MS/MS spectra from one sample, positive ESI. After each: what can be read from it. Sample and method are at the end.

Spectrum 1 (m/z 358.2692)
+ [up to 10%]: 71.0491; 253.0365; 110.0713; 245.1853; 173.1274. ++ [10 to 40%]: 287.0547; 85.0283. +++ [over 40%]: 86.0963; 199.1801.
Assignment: Ion C18H36N3O4+, likely [M+H]+ of C18H35N3O4; structure open. RT = 314 s.
Fragment ions: m/z 71.0491 C4H7O+; m/z 85.0283 C4H5O2+; m/z 86.0963 C5H12N+; m/z 110.0713 C5H8N3+; m/z 173.1274 C8H17N2O2+; m/z 199.1801 C11H23N2O+; m/z 245.1853 C12H25N2O3+
Candidates for C18H35N3O4 [M+H]+, with the chance of each: Leu-leu-leu, CC(C)CC(N)C(=O)NC(CC(C)C)C(=O)NC(CC(C)C)C(=O)O (16%); something else (84%)

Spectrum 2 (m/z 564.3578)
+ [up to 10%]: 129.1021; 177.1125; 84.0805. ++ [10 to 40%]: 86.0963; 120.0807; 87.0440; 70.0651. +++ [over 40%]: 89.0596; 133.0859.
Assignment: [M+NH4]+ of C24H50O13, probably dodecaethylene glycol, OCCOCCOCCOCCOCCOCCOCCOCCOCCOCCOCCOCCO. RT = 284 s.
Fragment ions: m/z 87.0440 C4H7O2+; m/z 89.0596 C4H9O2+ (piece *CCOCCO); m/z 133.0859 C6H13O3+ (piece *CCOCCOCCO); m/z 177.1125 C8H17O4+ (piece *CCOCCOCCOCCO)
Candidates for C24H50O13 [M+NH4]+, with the chance of each: dodecaethylene glycol, OCCOCCOCCOCCOCCOCCOCCOCCOCCOCCOCCOCCO (75%); something else (25%)

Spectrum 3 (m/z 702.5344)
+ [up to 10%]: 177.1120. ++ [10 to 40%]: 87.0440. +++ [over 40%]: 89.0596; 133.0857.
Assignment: Best ion formula, uncertain: C35H76NO12+. RT = 692 s.
Fragment ions: m/z 87.0440 C4H7O2+; m/z 89.0596 C4H9O2+; m/z 133.0857 C6H13O3+; m/z 177.1120 C8H17O4+
Candidates for C35H72O12 [M+NH4]+, with the chance of each: CCCCCCCCCCCCCOCCOCCOCCOCCOCCOCCOCCOCCOCCOCCOCCO (41%); something else (59%)

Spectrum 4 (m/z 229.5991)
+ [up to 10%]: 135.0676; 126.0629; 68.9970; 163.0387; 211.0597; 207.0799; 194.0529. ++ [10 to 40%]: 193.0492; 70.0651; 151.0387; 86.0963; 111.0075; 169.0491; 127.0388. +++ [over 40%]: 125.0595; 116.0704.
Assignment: Not annotated. RT = 191 s

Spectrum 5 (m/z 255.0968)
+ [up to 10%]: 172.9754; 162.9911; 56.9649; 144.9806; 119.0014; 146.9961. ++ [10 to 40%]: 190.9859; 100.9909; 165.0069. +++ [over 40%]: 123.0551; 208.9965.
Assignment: The ion is C11H15N2O5+. RT = 56 s

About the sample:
Sample origin: Nicotiana benthamiana
Instrument: Q Exactive
Preparation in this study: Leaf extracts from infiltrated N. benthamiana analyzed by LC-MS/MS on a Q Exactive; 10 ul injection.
Material: leaf
Treatment: no labeled substrate
Genotype: expressing PmCHS
Dataset: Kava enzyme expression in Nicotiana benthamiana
